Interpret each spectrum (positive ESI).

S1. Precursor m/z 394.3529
85.1018 [91] (C6H13+)
89.0597 [767]
99.1158 [47] (C7H15+)
107.0689 [63]
119.0849 [51] (C9H11+)
133.0874 [281]
134.0880 [43]
143.0852 [66]
147.1172 [72] (C11H15+)
151.0961 [342] (C6H15O4+)
169.0631 [39]
177.1118 [60]
183.2098 [96] (C13H27+)
184.0788 [53]
195.1214 [999]
271.1728 [39]
311.2296 [39]
333.3034 [50]
374.7853 [37]
377.3272 [189] (C21H45O5+ (loss of NH3))
378.3259 [88]
387.2405 [38]
Best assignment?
Ion C21H48NO5+, likely [M+NH4]+ of C21H44O5; structure open. A better scan would help confirm this. Retention time: 6.4 min.
Chance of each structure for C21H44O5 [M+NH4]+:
  2-[2-[2-(2-tridecoxyethoxy)ethoxy]ethoxy]ethanol, CCCCCCCCCCCCCOCCOCCOCCOCCO 0.12
  2-[2-[2-(2-tridecan-7-yloxyethoxy)ethoxy]ethoxy]ethanol, CCCCCCC(CCCCCC)OCCOCCOCCOCCO 0.06
  CCCCCCCCCCCC(C)OCCOCCOCCOCCO (in silico) 0.04
  not listed 0.78

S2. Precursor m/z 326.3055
79.0526 [39]
81.0693 [93] (C6H9+)
83.0854 [103] (C6H11+)
93.0696 [51] (C7H9+)
95.0860 [109] (C7H11+)
97.0643 [37] (C6H9O+)
97.1001 [55] (C7H13+)
109.1006 [57] (C8H13+)
111.1172 [36] (C8H15+)
121.1012 [66] (C9H13+)
135.1186 [55]
137.1347 [25]
149.1311 [23]
151.1450 [21]
165.1309 [22]
165.1618 [23]
265.2527 [65] (C18H33O+ (loss of C2H7NO))
307.2594 [22]
308.2968 [101]
309.2797 [171]
310.2827 [55]
326.3058 [999] (C20H40NO2+ precursor)
Identity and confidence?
Composition C20H40NO2+; not identified further. Retention time: 6.5 min.

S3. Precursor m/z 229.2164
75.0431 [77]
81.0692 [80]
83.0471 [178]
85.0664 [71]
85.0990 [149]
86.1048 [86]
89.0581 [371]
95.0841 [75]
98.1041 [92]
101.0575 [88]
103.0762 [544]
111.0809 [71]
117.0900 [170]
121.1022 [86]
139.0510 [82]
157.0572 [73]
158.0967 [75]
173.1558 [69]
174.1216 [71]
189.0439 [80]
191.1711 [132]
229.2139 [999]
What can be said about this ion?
Unassigned. Retention time: 6.5 min.

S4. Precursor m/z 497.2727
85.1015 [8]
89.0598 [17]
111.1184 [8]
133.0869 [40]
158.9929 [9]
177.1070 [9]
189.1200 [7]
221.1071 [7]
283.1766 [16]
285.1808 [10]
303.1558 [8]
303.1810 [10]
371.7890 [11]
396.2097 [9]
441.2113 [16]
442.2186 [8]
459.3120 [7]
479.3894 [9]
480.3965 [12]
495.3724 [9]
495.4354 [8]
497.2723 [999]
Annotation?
Composition C24H42NaO9+; not identified further. Another ion of the same compound would help confirm this. Retention time: 6.5 min.

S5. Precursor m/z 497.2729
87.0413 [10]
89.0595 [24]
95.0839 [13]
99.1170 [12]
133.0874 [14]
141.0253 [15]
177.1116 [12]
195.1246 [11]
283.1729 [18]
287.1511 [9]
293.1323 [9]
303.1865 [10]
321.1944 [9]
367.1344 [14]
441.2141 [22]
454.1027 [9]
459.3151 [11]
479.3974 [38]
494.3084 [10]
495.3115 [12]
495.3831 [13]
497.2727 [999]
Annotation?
Composition C24H42NaO9+; not identified further. Another ion of the same compound would help confirm this. Retention time: 6.5 min.

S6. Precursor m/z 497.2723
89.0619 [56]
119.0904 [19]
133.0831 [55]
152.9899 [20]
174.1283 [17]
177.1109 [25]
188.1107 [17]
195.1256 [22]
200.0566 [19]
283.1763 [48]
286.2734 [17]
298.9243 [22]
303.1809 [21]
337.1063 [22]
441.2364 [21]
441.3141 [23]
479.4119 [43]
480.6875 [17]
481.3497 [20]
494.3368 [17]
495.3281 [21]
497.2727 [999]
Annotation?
Composition C24H42NaO9+; not identified further. Another ion of the same compound would help confirm this. Retention time: 6.5 min.

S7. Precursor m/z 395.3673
81.0694 [180] (C6H9+)
83.0851 [99] (C6H11+)
85.1013 [103] (C6H13+)
89.0588 [93]
95.0858 [143] (C7H11+)
97.1011 [73] (C7H13+)
105.0694 [100] (C8H9+)
109.1004 [88] (C8H13+)
117.0701 [76] (C9H9+)
131.0858 [118] (C10H11+)
133.1018 [197] (C10H13+)
143.0835 [87]
145.1013 [315] (C11H13+)
147.1176 [134]
159.1170 [201] (C12H15+)
161.1333 [88]
173.1325 [62] (C13H17+)
195.1233 [192]
241.1963 [69]
255.2111 [59] (C19H27+)
275.2757 [88]
395.3688 [999] (C29H47+ precursor)
Best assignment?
Best ion formula, uncertain: C29H47+. Retention time: 6.5 min.
Chance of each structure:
  Ikshusterol, CCC(CCC(C)C1CCC2C3C(O)C=C4CC(O)CCC4(C)C3CCC12C)C(C)C as [M+H-2H2O]+ 0.19
  Stigmast-4-ene-3,6-diol, CCC(CCC(C)C1CCC2C3CC(O)C4=CC(O)CCC4(C)C3CCC12C)C(C)C as [M+H-2H2O]+ 0.04
  CCC(CCC(C)C1CCC2C3C=CC4=CC=CCC4(C)C3CCC12C)C(C)C as [M+H]+ 0.04
  not listed 0.73

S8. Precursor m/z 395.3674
81.0695 [160] (C6H9+)
83.0851 [88] (C6H11+)
85.1006 [82] (C6H13+)
89.0605 [87]
91.0535 [58] (C7H7+)
95.0853 [122] (C7H11+)
97.0998 [56]
107.0854 [59] (C8H11+)
109.1011 [68] (C8H13+)
111.1173 [58] (C8H15+)
123.1168 [58] (C9H15+)
131.0857 [99] (C10H11+)
133.1002 [213] (C10H13+)
145.1010 [288] (C11H13+)
147.1162 [156] (C11H15+)
157.1019 [74] (C12H13+)
159.1173 [216] (C12H15+)
173.1329 [129] (C13H17+)
195.1225 [86]
241.1942 [62] (C18H25+)
255.2103 [75] (C19H27+)
395.3682 [999] (C29H47+ precursor)
Annotation?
Best ion formula, uncertain: C29H47+. Class: Steroids and steroid derivatives. Retention time: 6.5 min.
Chance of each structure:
  Ikshusterol, CCC(CCC(C)C1CCC2C3C(O)C=C4CC(O)CCC4(C)C3CCC12C)C(C)C as [M+H-2H2O]+ 0.19
  Stigmast-4-ene-3,6-diol, CCC(CCC(C)C1CCC2C3CC(O)C4=CC(O)CCC4(C)C3CCC12C)C(C)C as [M+H-2H2O]+ 0.04
  CCC(CCC(C)C1CCC2C3C=CC4=CC=CCC4(C)C3CCC12C)C(C)C as [M+H]+ 0.04
  not listed 0.73

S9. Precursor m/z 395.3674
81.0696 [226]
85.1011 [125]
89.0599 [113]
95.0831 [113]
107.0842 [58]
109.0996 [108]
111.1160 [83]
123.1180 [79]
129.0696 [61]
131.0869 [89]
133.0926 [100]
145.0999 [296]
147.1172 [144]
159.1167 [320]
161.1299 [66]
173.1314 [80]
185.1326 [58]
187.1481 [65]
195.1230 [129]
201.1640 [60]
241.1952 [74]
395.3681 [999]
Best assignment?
Best ion formula, uncertain: C29H47+. Retention time: 6.5 min.

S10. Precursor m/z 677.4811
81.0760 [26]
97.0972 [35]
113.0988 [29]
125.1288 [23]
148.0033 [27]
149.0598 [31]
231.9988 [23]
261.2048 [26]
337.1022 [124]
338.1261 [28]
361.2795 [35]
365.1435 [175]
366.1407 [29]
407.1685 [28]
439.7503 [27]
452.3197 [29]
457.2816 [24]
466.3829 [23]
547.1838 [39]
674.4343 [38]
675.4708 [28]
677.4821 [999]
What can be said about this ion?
Not annotated. Retention time: 6.6 min.

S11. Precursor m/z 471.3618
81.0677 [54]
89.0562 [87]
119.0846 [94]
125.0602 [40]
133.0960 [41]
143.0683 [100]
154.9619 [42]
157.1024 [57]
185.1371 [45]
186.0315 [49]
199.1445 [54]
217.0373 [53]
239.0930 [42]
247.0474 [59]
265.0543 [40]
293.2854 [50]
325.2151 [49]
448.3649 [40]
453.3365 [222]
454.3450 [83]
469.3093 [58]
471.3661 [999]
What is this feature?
By mass alone: 125.0602 C7H9O2+. Retention time: 6.7 min.

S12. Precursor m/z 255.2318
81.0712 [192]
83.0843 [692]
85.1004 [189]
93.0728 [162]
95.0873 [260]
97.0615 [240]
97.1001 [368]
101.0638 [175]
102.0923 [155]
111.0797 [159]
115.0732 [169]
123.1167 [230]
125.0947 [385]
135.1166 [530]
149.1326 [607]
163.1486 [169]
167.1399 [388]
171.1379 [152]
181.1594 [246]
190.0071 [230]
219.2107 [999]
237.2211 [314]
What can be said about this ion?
Composition C16H31O2+; not identified further. Retention time: 6.7 min.

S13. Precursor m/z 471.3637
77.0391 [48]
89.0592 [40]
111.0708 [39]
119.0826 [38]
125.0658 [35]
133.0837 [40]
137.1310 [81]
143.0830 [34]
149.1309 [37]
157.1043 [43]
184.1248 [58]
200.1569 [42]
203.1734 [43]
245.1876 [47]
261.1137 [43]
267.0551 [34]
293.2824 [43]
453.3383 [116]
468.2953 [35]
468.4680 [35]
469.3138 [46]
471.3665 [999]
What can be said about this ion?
By mass alone: 89.0592 C4H9O2+, 77.0391 C6H5+. Possible markers: 89.0592 (polyethylene glycol unit). Retention time: 6.7 min.

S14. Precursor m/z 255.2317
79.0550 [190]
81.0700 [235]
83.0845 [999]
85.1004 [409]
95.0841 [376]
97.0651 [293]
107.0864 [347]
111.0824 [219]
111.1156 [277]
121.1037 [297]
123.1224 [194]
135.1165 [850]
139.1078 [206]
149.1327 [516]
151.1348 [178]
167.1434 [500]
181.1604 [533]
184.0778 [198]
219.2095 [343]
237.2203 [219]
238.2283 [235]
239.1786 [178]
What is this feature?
Composition C16H31O2+; not identified further. A better scan would help confirm this. Retention time: 6.7 min.

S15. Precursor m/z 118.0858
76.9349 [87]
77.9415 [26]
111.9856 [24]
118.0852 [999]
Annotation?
Composition C5H12NO2+; not identified further. A better scan would help confirm this. Retention time: 6.7 min.

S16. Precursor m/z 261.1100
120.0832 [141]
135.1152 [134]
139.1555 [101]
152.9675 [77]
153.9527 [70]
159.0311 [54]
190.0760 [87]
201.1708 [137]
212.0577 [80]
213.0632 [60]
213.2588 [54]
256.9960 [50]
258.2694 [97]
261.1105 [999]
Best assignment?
Best ion formula, uncertain: C13H18NaO4+. A better scan would help confirm this. Retention time: 6.7 min.

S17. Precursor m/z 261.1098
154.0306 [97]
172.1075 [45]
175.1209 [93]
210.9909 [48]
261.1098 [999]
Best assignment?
Best ion formula, uncertain: C13H18NaO4+. A better scan would help confirm this. Retention time: 6.7 min.

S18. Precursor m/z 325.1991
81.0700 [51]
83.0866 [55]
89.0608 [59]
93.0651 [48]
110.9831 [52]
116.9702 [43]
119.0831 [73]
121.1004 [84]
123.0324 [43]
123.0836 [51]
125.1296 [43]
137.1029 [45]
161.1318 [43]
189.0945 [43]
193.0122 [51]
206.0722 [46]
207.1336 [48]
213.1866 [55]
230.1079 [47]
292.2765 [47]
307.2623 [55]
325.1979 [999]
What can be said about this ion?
Best ion formula, uncertain: C16H30NaO5+. A better scan would help confirm this. Retention time: 6.7 min.

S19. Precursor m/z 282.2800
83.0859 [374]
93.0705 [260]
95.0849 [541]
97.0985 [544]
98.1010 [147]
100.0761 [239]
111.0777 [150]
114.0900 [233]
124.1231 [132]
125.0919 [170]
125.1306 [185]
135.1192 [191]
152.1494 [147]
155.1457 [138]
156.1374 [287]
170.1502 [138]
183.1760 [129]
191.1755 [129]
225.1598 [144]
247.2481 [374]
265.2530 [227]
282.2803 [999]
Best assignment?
Best ion formula, uncertain: C18H36NO+. Retention time: 6.7 min.

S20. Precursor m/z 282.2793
81.0691 [114] (C6H9+)
83.0844 [209] (C6H11+)
86.0595 [97] (C4H8NO+)
95.0837 [206]
97.0645 [101] (C6H9O+)
97.1007 [251] (C7H13+)
100.0757 [123] (C5H10NO+)
111.1158 [175] (C8H15+)
114.0916 [124] (C6H12NO+)
121.1010 [111] (C9H13+)
125.0953 [84] (C8H13O+)
128.1067 [123] (C7H14NO+)
135.1157 [198] (C10H15+)
142.1253 [101]
149.1336 [76]
170.1539 [91] (C10H20NO+)
177.1654 [72]
247.2414 [319] (C18H31+ (loss of H2O + NH3))
248.2451 [77]
265.2565 [242]
266.2608 [74]
282.2790 [999] (C18H36NO+ precursor)
What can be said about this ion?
Ion C18H36NO+, likely [M+H]+ of C18H35NO; structure open. Retention time: 6.8 min.

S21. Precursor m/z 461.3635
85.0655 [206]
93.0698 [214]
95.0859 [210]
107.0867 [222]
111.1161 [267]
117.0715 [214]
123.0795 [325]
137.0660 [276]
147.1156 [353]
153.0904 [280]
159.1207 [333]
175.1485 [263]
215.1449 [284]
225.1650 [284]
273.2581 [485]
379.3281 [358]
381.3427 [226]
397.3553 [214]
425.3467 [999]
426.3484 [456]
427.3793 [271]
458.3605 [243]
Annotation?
Best ion formula, uncertain: C29H49O4+. Retention time: 6.8 min.

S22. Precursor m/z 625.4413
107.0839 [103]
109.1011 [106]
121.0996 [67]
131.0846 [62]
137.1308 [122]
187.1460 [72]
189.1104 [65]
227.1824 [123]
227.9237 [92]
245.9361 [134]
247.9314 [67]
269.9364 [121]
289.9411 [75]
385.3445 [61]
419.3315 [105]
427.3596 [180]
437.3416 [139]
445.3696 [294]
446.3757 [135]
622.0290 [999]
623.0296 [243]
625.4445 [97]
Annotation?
By mass alone: 131.0846 C10H11+, 109.1011 C8H13+. Retention time: 6.8 min.

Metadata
Organism: Homo sapiens
Mass spectrometer: maXis
This injection: extract: ethanol extraction; material: stool; recent antibiotic use: <1 month
Project: CMI - UVA Fecal Metabolomics 10.11.2018
